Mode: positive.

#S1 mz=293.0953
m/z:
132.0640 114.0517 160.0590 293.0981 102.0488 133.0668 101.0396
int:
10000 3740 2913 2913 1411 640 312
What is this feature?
Likely EDTA, O=C(O)CN(CCN(CC(=O)O)CC(=O)O)CC(=O)O (C10H16N2O8, [M+H]+). A better scan would help confirm this. (p = 0.80). Retention 4.8 min.
Annotated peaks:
- 132.0640 C5H10NO3+
- 160.0590 C6H10NO4+ (*CCN(CC(=O)O)CC(=O)O)
- 293.0981 C10H17N2O8+ precursor
Chance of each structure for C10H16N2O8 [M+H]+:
- EDTA, O=C(O)CN(CCN(CC(=O)O)CC(=O)O)CC(=O)O 0.80
- something else 0.20

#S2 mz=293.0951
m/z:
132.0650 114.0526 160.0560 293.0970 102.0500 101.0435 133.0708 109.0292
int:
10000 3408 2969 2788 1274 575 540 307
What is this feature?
Likely EDTA, O=C(O)CN(CCN(CC(=O)O)CC(=O)O)CC(=O)O (C10H16N2O8, [M+H]+). A better scan would help confirm this. (p = 0.79). Retention 4.8 min.
Annotated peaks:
- 132.0650 C5H10NO3+
- 293.0970 C10H17N2O8+ precursor
Chance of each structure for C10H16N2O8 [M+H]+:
- EDTA, O=C(O)CN(CCN(CC(=O)O)CC(=O)O)CC(=O)O 0.79
- something else 0.21

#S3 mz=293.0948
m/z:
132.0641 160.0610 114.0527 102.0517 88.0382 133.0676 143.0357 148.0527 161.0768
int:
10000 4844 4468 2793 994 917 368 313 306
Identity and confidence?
Tentative composition C10H17N2O8+. A better scan would help confirm this. Retention 4.9 min.

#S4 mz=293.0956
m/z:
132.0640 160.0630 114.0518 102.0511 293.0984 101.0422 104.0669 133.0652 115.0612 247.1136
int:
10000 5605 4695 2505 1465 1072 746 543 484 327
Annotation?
Tentatively EDTA, O=C(O)CN(CCN(CC(=O)O)CC(=O)O)CC(=O)O (C10H16N2O8, [M+H]+). A better scan would help confirm this. (p = 0.52). Retention 4.9 min.
Annotated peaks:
- 132.0640 C5H10NO3+
- 160.0630 C9H8N2O+•
- 293.0984 C10H17N2O8+ precursor
Chance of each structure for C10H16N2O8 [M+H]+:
- EDTA, O=C(O)CN(CCN(CC(=O)O)CC(=O)O)CC(=O)O 0.52
- O=C(O)CN(C=C(O)O)CCN(CC(=O)O)CC(=O)O 0.05
- O=COCN(CCN(CC(=O)O)CC(=O)O)CC(=O)O 0.04
- something else 0.39

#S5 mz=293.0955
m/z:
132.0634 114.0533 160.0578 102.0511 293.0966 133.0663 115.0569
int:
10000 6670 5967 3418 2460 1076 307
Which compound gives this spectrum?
Tentative composition C10H17N2O8+. A better scan would help confirm this. Retention 5.0 min.

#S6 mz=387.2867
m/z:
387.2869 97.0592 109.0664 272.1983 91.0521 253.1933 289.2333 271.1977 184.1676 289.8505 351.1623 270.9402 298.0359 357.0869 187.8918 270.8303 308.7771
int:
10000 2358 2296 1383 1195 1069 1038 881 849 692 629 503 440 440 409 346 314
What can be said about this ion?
Ion formula C25H39O3+; adduct and structure open. Retention 5.0 min.

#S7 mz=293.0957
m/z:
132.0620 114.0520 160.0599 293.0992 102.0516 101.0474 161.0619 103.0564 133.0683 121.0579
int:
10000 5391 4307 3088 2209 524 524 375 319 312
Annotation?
Ion formula C10H17N2O8+; adduct and structure open. A better scan would help confirm this. Retention 5.0 min.

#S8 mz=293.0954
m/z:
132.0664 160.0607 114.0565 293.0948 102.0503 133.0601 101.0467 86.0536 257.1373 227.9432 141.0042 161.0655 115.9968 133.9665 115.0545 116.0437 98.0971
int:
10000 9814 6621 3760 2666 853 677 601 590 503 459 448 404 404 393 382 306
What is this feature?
Tentative composition C10H17N2O8+. A better scan would help confirm this. Retention 5.1 min.

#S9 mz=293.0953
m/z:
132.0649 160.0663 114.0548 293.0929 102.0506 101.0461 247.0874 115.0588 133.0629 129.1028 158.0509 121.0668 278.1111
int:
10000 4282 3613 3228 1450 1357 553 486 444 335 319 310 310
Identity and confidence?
Likely EDTA, O=C(O)CN(CCN(CC(=O)O)CC(=O)O)CC(=O)O (C10H16N2O8, [M+H]+). Likely class: Carboxylic acids and derivatives. (p = 0.88). Retention 5.1 min.
Annotated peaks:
- 114.0548 C5H8NO2+
- 132.0649 C5H10NO3+
- 293.0929 C10H17N2O8+ precursor
Chance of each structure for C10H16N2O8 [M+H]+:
- EDTA, O=C(O)CN(CCN(CC(=O)O)CC(=O)O)CC(=O)O 0.88
- something else 0.12

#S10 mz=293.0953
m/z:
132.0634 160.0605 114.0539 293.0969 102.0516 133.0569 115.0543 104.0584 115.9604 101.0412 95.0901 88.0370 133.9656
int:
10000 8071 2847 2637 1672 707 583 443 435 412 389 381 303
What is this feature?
Ion formula C10H17N2O8+; adduct and structure open. A better scan would help confirm this. Retention 5.1 min.

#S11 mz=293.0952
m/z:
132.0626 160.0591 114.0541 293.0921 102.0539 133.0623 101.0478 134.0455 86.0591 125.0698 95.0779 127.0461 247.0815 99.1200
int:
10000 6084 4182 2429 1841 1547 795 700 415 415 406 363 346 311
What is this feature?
Ion formula C10H17N2O8+; adduct and structure open. A better scan would help confirm this. (p = 0.96). Retention 5.2 min.
Annotated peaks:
- 86.0591 C4H8NO+
- 102.0539 C4H8NO2+
- 114.0541 C5H8NO2+
- 125.0698 C6H9N2O+
- 160.0591 C6H10NO4+

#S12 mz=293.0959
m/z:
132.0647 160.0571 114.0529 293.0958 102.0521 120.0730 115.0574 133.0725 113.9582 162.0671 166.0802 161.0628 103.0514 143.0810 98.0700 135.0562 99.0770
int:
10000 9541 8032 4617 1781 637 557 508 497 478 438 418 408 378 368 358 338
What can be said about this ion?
Ion formula C10H17N2O8+; adduct and structure open. A better scan would help confirm this. Retention 5.3 min.

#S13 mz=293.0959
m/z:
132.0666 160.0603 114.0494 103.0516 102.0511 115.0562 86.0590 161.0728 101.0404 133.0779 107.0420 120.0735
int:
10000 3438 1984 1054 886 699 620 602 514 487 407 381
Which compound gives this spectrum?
Likely EDTA, O=C(O)CN(CCN(CC(=O)O)CC(=O)O)CC(=O)O (C10H16N2O8, [M+H]+). Likely class: Carboxylic acids and derivatives. A better scan would help confirm this. (p = 0.71). Retention 5.3 min.
Annotated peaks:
- 86.0590 C4H8NO+
- 132.0666 C8H8N2+•
- 160.0603 C6H10NO4+ (*CCN(CC(=O)O)CC(=O)O)
Chance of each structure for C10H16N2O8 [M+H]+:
- EDTA, O=C(O)CN(CCN(CC(=O)O)CC(=O)O)CC(=O)O 0.71
- O=CC(O)N(CCN(CC(=O)O)CC(=O)O)CC(=O)O 0.05
- something else 0.24

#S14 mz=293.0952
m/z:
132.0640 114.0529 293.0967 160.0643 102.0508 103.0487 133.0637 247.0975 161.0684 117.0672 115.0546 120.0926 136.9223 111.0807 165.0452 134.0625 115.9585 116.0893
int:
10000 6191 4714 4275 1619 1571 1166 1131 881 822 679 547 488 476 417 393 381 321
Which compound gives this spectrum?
Ion formula C10H17N2O8+; adduct and structure open. A better scan would help confirm this. Retention 5.4 min.

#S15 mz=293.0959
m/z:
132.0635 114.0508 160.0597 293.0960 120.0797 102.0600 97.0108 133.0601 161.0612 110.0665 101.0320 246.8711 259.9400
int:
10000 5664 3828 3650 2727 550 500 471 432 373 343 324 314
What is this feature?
Ion formula C10H17N2O8+; adduct and structure open. Retention 5.4 min.

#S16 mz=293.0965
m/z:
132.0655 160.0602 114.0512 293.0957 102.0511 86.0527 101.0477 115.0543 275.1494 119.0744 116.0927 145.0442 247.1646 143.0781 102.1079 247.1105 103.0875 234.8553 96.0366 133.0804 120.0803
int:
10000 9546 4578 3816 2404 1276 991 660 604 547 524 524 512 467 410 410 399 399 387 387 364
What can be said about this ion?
Likely EDTA, O=C(O)CN(CCN(CC(=O)O)CC(=O)O)CC(=O)O (C10H16N2O8, [M+H]+). A better scan would help confirm this. (p = 0.71). Retention 5.5 min.
Annotated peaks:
- 132.0655 C5H10NO3+
- 160.0602 C6H10NO4+ (*CCN(CC(=O)O)CC(=O)O)
- 293.0957 C10H17N2O8+ precursor
Chance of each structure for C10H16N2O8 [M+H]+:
- EDTA, O=C(O)CN(CCN(CC(=O)O)CC(=O)O)CC(=O)O 0.71
- O=CC(O)N(CCN(CC(=O)O)CC(=O)O)CC(=O)O 0.05
- something else 0.24

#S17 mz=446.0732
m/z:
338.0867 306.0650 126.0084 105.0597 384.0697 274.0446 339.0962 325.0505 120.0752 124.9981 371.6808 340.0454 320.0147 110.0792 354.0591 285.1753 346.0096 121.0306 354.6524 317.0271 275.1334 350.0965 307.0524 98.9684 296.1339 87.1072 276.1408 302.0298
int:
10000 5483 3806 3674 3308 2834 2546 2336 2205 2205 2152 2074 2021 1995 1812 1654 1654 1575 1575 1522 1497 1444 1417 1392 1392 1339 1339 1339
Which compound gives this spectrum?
Ranked ion formulas (unconfirmed): C21H15F3N3O3S+ (score 0.48, explains 83%). Retention 5.6 min.

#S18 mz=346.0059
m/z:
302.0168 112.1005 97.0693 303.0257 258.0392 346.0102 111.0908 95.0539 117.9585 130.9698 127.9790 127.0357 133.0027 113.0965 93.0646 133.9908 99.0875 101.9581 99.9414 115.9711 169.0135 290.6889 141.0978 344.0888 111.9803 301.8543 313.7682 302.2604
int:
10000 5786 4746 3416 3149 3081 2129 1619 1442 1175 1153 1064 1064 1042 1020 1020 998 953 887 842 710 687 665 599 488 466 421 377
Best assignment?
Mass differences fit CO2 to 302.0168. By mass alone: 111.0908 C6H11N2+. Retention 5.6 min.

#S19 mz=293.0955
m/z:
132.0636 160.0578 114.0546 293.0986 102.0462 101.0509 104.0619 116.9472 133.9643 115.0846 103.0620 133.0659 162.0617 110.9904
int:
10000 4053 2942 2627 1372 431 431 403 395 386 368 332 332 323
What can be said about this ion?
Tentative composition C10H17N2O8+. The call may need more than this one scan. Retention 5.7 min.

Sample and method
Source: Homo sapiens
Mass spectrometer: micrOTOF-Q II
Study design: Cells infected with SARS-CoV-2 are studied by metabolomics and lipidomics using HPLC-MS to find biomarkers of the inflammatory condition.
Project: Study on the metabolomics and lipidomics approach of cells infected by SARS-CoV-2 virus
